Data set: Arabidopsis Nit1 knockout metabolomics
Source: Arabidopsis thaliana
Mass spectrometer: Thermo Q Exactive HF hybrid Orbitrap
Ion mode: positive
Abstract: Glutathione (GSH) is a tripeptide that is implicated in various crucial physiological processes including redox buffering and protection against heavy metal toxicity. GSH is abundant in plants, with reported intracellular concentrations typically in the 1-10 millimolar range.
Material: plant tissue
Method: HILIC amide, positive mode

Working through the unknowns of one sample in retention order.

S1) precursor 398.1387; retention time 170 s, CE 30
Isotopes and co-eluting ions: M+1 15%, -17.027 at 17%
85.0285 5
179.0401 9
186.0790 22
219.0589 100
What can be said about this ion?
C17H24N3O6S+; most likely C17H20N2O6S as [M+NH4]+. No structure assigned. (p = 0.89)

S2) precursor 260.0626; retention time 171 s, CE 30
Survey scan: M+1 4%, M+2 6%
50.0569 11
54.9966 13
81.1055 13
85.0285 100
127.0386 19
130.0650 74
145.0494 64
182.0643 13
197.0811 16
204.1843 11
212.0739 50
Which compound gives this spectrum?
By mass alone: 127.0386 C6H7O3+, 85.0285 C4H5O2+. No confident formula. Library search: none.

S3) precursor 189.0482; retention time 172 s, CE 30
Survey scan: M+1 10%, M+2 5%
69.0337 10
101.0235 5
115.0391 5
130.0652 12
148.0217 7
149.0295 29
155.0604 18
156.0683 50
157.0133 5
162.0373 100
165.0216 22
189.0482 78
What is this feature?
Mass differences fit HCN to 162.0373, H2S to 155.0604. C10H9N2S+; most likely C10H8N2S as [M+H]+. No structure assigned. (p = 0.86)

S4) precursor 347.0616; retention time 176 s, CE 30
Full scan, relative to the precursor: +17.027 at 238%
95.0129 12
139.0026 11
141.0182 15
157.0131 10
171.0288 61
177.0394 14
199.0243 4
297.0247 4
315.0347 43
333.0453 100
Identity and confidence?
Mass differences fit CH4O to 315.0347, C6H8O6 to 171.0288. C13H15O11+; most likely C13H14O11 as [M+H]+. No structure assigned. (p = 0.79)

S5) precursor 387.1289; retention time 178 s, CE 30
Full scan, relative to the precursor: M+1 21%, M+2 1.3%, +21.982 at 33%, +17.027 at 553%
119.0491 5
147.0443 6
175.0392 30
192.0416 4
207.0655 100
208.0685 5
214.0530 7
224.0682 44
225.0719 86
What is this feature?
Mass differences fit C6H12O6 to 207.0655. Assigned ions: 207.0655 C11H11O4+, 175.0392 C10H7O3+, 147.0443 C9H7O2+, 119.0491 C8H7O+. [M+H]+ of C17H22O10; a weak lead is Sinapoylhexoside, COc1cc(C=CC(=O)OC2OC(CO)C(O)C(O)C2O)cc(OC)c1O or something close to it. (p = 0.68).
Candidates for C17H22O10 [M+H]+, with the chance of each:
  Sinapoylhexoside, COc1cc(C=CC(=O)OC2OC(CO)C(O)C(O)C2O)cc(OC)c1O 0.25
  Sinapic acid O-glucoside, COc1cc(C=CC(=O)O)cc(OC)c1OC1OC(CO)C(O)C(O)C1O 0.05
  not listed 0.70

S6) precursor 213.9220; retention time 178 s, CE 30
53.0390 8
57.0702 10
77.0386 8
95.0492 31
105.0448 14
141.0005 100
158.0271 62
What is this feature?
No confident formula. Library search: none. The spectrum may be mixed.

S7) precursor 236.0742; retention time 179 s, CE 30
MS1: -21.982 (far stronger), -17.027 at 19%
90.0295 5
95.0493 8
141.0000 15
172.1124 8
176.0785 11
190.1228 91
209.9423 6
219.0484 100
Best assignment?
Mass differences fit NH3 to 219.0484. Best ion formula, uncertain: C12H14NO2S+. (p = 0.88)

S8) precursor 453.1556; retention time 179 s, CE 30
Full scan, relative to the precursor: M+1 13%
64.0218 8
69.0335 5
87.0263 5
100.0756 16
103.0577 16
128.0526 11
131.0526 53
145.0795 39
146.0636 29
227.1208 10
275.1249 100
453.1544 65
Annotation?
By mass alone: 100.0756 C5H10NO+. No confident formula. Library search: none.

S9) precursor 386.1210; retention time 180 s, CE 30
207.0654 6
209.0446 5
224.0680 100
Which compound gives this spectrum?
Mass differences fit C6H10O5 to 224.0680. Candidate ion formulas, none certain: C13H25NO10P+ 0.35; C18H21NNaO7+ 0.10. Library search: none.

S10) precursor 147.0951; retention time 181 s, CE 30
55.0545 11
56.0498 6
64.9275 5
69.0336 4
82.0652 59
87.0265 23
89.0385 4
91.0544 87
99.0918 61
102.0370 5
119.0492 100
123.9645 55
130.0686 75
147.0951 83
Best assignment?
Mass differences fit NH3 to 130.0686, CH4S to 99.0918. C6H15N2S+; most likely C6H14N2S as [M+H]+. No structure assigned. The spectrum may be mixed.

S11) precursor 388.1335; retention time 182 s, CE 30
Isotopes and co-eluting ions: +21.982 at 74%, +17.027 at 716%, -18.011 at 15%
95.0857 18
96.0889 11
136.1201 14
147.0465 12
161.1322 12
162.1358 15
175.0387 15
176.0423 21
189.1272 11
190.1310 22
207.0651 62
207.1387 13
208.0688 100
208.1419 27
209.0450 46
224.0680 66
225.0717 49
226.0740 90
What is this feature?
Mass differences fit C6H12O6 to 208.0688. Best ion formula, uncertain: C17H23O10+. What was isolated is the M+1 isotope of that ion.

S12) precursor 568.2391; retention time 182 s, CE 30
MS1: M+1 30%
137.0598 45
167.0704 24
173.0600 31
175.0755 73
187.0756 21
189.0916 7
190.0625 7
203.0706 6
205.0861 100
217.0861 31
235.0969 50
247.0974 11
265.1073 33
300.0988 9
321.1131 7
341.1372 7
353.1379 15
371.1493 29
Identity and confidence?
Assigned ions: 265.1073 C14H17O5+, 235.0969 C13H15O4+, 217.0861 C13H13O3+, 205.0861 C12H13O3+, 175.0755 C11H11O2+, 137.0598 C8H9O2+. [M+NH4]+ of C27H34O12; a weak lead is Isoeucommin A, COc1cc(C2OCC3C(c4cc(OC)c(O)c(OC)c4)OCC23)ccc1OC1OC(CO)C(O)C(O)C1O or something close to it. Class: Lignan glycosides. (p = 0.52).
Candidates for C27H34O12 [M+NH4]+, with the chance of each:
  Isoeucommin A, COc1cc(C2OCC3C(c4cc(OC)c(O)c(OC)c4)OCC23)ccc1OC1OC(CO)C(O)C(O)C1O 0.26
  Eucommin A, COc1cc(C2OCC3C(c4cc(OC)c(OC5OC(CO)C(O)C(O)C5O)c(OC)c4)OCC23)ccc1O 0.11
  not listed 0.63

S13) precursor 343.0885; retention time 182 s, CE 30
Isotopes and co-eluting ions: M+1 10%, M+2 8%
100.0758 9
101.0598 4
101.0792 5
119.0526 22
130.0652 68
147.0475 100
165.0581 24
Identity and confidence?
By mass alone: 130.0652 C9H8N+, 100.0758 C5H10NO+. Commonly read as 130.0652 (indole methylene), though other structures fit. No confident formula. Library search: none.

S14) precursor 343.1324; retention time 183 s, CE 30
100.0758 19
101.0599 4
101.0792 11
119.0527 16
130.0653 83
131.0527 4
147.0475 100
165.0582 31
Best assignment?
C15H23N2O5S+; most likely C15H19NO5S as [M+NH4]+. No structure assigned. (p = 0.77) The spectrum may be mixed.
Candidates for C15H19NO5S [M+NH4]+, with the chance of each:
  OCC1OC(SCc2c[nH]c3ccccc23)C(O)C(O)C1O (in silico) 0.19
  not listed 0.81

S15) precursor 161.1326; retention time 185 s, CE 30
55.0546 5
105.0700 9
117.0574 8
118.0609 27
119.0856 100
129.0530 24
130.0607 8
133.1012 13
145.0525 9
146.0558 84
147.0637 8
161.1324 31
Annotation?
Mass differences fit C3H6 to 119.0856. Best ion formula, uncertain: C12H17+. The spectrum may be mixed.
